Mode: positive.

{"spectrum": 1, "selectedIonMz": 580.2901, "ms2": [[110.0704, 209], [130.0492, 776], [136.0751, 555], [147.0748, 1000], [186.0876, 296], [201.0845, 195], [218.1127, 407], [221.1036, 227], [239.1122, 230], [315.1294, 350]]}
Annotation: Ion formula probably C25H43N5NaO9+. This ion alone may not settle the call. Elutes at 204 s.
Peak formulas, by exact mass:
110.0704: C5H8N3+
130.0492: C5H8NO3+
136.0751: C8H10NO+
147.0748: C5H11N2O3+

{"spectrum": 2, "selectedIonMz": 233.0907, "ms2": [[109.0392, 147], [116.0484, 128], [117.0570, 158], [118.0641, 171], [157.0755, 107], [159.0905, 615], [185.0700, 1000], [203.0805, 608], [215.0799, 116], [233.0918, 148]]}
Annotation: Ion formula probably C12H13N2O3+. Elutes at 212 s.
Peak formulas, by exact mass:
109.0392: C5H5N2O+
116.0484: C8H6N+
118.0641: C8H8N+
157.0755: C10H9N2+ (C2H4O3 lost)
159.0905: C10H11N2+ (C2H2O3 lost)
185.0700: C11H9N2O+ (CH4O2 lost)
203.0805: C11H11N2O2+ (CH2O lost)
215.0799: C12H11N2O2+ (H2O lost)
233.0918: C12H13N2O3+ precursor

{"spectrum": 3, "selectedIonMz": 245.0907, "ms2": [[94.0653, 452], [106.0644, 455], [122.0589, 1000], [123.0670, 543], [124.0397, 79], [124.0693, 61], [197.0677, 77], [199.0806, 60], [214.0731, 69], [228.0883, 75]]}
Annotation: Ion C13H13N2O3+, likely [M+H]+ of C13H12N2O3; structure open. Elutes at 279 s.
Peak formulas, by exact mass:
94.0653: C6H8N+
106.0644: C7H8N+
122.0589: C7H8NO+
124.0397: C6H6NO2+
197.0677: C12H9N2O+ (CH4O2 lost)

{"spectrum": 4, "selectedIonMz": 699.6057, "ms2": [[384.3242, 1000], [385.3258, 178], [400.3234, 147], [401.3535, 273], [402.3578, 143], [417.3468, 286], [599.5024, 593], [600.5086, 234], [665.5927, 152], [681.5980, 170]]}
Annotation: Mass differences fit H2O to 681.5980. Formula: undetermined. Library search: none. Elutes at 580 s.

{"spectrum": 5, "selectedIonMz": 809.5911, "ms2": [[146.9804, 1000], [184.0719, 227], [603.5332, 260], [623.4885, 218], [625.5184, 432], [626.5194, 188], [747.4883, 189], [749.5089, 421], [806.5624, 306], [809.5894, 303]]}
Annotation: Formula: undetermined. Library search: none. Elutes at 588 s.

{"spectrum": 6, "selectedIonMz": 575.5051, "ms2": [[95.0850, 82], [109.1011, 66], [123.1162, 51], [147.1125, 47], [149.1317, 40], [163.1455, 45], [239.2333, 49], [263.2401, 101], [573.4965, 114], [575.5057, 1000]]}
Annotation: Ion formula probably C37H67O4+. Elutes at 595 s.
Peak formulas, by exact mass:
95.0850: C7H11+
109.1011: C8H13+
123.1162: C9H15+
149.1317: C11H17+
163.1455: C12H19+
239.2333: C16H31O+
575.5057: C37H67O4+ precursor

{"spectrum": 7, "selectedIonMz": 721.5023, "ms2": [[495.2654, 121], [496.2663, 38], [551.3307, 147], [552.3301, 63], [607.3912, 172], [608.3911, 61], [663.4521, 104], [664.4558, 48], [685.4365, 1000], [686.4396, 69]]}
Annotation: Ion formula probably C44H70N2O4P+. This ion alone may not settle the call. Much of the strong signal is not assigned to this ion. Elutes at 707 s.

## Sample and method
Source given for the study: food metagenome
Mass spectrometer: maXis
Extract: ethanol-water
Method: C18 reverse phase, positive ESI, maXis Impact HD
Material: food
Title: GFOP - Food - Plate1-26;28
Tags: Food, Global FoodOmics, GFOP, Beverage
MassIVE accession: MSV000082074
